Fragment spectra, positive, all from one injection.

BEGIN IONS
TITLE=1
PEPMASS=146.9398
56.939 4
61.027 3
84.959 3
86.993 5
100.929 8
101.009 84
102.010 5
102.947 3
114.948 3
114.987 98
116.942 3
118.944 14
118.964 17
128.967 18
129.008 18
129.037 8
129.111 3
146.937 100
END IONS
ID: Likely inorganic or metal-containing ion. Eluted at 1361 s.

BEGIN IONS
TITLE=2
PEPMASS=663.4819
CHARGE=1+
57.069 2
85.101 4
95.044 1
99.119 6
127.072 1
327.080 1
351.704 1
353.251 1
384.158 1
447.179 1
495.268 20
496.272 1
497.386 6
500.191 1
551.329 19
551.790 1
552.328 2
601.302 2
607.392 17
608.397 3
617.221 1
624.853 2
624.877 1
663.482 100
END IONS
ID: Not annotated. Eluted at 1075 s.

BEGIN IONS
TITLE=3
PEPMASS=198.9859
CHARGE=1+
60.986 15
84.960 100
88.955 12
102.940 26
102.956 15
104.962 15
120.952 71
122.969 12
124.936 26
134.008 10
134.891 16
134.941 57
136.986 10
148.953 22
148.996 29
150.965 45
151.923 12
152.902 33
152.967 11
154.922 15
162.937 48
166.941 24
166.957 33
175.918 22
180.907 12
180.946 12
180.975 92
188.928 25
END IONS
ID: Likely inorganic or metal-containing ion. Eluted at 1154 s.

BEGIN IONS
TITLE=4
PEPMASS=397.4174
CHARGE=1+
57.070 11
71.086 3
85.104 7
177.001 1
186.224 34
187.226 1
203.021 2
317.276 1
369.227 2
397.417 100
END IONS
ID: Unassigned. Eluted at 1053 s.

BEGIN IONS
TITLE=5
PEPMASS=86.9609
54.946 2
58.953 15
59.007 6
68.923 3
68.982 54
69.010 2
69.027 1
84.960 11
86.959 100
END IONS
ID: Likely inorganic or metal-containing ion. Eluted at 1130 s.

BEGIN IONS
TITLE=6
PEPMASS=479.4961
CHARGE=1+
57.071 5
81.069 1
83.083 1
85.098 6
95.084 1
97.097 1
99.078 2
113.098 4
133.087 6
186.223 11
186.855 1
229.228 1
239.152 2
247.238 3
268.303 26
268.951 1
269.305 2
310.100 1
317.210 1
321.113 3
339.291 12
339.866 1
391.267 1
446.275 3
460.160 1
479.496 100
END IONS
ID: Best ion formula, uncertain: C31H63N2O+. This scan alone may not settle the call. Eluted at 1051 s.

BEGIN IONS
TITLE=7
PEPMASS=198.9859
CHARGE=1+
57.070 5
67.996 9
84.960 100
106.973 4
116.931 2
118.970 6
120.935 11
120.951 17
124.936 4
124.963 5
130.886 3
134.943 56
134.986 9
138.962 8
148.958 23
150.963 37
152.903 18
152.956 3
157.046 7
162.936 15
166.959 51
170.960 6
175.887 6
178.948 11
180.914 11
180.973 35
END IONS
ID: Likely inorganic or metal-containing ion. Eluted at 1457 s.

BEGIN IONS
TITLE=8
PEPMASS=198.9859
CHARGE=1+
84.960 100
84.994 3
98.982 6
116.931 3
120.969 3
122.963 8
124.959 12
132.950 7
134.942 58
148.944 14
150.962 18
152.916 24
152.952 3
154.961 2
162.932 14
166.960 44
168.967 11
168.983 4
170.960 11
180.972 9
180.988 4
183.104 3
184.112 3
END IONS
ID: Likely inorganic or metal-containing ion. Eluted at 1488 s.

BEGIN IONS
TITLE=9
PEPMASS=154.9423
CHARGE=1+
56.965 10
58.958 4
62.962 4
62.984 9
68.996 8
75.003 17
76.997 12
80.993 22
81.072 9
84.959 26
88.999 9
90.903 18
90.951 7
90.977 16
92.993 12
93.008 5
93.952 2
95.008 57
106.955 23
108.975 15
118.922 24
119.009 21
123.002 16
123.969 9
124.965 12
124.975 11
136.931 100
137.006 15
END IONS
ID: Likely inorganic or metal-containing ion. Eluted at 1396 s.

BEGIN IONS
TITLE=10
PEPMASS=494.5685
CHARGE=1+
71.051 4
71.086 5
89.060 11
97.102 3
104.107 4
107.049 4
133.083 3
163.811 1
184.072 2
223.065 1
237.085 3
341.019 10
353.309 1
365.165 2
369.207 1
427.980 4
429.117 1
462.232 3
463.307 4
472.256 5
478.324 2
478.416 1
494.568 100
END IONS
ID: No annotation. Eluted at 1054 s.

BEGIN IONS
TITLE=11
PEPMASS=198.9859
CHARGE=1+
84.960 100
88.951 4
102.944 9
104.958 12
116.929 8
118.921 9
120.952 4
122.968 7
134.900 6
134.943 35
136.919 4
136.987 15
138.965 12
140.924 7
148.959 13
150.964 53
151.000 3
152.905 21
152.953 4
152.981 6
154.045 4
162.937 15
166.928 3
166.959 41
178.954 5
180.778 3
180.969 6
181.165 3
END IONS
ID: Likely inorganic or metal-containing ion. Eluted at 1225 s.

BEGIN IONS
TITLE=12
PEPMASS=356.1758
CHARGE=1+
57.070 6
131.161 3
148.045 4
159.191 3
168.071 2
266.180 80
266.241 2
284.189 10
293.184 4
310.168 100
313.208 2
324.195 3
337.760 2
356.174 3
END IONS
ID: Losses from the precursor: CH2O2 to 310.168. Eluted at 973 s.

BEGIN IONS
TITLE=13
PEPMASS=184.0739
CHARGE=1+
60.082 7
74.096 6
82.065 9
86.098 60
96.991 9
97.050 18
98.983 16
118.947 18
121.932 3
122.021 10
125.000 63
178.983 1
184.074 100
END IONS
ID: The ion is C5H15NO4P+. Eluted at 1009 s.

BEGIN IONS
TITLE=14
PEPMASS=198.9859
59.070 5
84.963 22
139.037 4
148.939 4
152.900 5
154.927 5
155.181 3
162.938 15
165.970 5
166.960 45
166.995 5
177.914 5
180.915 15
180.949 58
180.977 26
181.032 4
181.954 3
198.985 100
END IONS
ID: Likely inorganic or metal-containing ion. Eluted at 1194 s.

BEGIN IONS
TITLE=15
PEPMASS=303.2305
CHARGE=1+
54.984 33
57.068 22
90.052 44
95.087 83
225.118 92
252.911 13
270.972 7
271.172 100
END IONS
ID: The ion is C18H32NaO2+. This ion alone may not settle the call. Much of the strong signal is not assigned to this ion. Eluted at 976 s.

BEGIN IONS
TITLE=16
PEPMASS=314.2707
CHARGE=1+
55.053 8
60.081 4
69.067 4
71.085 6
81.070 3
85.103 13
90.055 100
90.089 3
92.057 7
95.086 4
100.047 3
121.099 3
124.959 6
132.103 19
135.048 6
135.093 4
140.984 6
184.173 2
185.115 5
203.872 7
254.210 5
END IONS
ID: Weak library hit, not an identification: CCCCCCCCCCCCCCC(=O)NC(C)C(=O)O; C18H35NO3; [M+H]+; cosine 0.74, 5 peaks. Ranked ion formulas (unconfirmed): C18H36NO3+ (36% of fragment height). Eluted at 1029 s.

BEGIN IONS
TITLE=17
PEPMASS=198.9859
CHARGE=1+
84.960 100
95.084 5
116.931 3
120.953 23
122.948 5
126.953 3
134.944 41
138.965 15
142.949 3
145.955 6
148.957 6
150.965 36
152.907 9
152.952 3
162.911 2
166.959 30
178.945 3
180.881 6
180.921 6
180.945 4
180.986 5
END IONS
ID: Likely inorganic or metal-containing ion. Eluted at 1358 s.

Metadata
Species: Mus musculus
Instrument: 6545 Q-TOF LC/MS
Extract: chloroform-methanol-water (1:3:1)
Treatment: untreated control
Health: healthy
Latitude and longitude as deposited: 40.00 N, 83.02 W
Material: bronchoalveolar lavage fluid
Study: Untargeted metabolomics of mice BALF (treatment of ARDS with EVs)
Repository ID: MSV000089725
